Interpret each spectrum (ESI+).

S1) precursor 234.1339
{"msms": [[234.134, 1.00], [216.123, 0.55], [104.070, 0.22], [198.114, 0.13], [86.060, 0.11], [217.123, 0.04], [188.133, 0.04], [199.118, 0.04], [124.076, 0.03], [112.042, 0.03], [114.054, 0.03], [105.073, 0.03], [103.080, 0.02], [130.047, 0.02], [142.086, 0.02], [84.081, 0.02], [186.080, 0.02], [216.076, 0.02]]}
Fragments: 216.123 C10H18NO4+, 124.076 C7H10NO+, 104.070 C4H10NO2+, 86.060 C4H8NO+. Tentatively Hopantenic acid, CC(C)(CO)C(O)C(=O)NCCCC(=O)O or a related isomer (C10H19NO5, [M+H]+). RT = 138 s.
Chance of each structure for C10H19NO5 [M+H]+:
Hopantenic acid, CC(C)(CO)C(O)C(=O)NCCCC(=O)O, p=0.34
CC(CNC(=O)C(O)C(C)(C)CO)C(=O)O, p=0.29
CC(CC(=O)O)NC(=O)C(O)C(C)(C)CO, p=0.03
not listed, p=0.34

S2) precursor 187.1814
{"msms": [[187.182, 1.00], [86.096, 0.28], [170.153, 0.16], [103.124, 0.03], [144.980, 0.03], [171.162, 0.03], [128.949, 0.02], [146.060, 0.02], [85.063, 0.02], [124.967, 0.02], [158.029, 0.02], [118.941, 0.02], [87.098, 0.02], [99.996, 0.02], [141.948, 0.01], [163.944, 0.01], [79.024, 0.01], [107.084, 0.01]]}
Likely formula C10H22N2O ([M+H]+, ion C10H23N2O+). Class: Carboximidic acids and derivatives. A better scan would help confirm this. RT = 139 s

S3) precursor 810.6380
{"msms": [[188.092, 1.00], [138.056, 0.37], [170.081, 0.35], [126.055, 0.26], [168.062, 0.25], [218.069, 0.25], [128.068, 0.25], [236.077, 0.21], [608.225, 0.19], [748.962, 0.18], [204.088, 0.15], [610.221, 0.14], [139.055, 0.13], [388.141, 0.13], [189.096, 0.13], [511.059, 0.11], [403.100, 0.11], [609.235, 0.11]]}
By mass alone: 170.081 C8H12NO3+, 139.055 C11H7+, 126.055 C6H8NO2+. RT = 135 s

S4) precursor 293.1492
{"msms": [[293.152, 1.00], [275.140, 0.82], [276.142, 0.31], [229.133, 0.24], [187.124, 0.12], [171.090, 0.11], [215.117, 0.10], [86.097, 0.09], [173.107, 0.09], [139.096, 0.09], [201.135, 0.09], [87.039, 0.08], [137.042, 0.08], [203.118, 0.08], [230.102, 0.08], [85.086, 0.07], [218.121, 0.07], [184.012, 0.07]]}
Precursor loses CH2O2 + H2O to 229.133. By mass alone: 173.107 C11H13N2+. RT = 158 s

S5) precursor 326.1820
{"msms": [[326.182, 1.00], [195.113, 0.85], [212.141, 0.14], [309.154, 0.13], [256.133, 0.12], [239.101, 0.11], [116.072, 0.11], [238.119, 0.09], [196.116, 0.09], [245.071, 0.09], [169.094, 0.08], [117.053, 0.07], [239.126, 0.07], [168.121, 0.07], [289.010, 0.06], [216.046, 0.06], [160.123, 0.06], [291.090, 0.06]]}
Precursor loses NH3 to 309.154. RT = 129 s

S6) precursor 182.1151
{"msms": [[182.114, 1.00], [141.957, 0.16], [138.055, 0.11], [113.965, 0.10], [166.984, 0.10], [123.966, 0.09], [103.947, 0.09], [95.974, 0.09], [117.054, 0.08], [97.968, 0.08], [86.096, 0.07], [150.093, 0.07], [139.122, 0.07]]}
Ion formula C8H17NNaO2+; adduct and structure open. Another ion of the same compound would help confirm this. RT = 134 s

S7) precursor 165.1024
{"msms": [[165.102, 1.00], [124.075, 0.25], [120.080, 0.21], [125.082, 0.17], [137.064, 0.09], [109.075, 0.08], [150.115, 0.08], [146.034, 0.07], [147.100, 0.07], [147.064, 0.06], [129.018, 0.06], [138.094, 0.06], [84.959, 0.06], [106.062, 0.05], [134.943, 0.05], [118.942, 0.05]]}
Peaks explained: 124.075 C7H10NO+, 120.080 C8H10N+. Tentative composition C9H13N2O+. RT = 158 s

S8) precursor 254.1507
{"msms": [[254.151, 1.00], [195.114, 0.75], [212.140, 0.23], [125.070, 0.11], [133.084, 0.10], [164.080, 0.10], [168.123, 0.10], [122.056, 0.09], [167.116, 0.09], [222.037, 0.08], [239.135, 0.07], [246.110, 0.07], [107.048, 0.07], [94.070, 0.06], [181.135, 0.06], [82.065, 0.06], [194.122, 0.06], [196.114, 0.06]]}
Tentative composition C12H20N3O3+. A better scan would help confirm this. RT = 127 s

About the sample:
Species: Homo sapiens
Mass spectrometer: maXis
Study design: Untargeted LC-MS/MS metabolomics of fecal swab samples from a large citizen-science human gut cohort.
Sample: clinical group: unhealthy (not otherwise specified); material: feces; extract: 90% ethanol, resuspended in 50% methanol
Data set: AmericanGut3K dataset
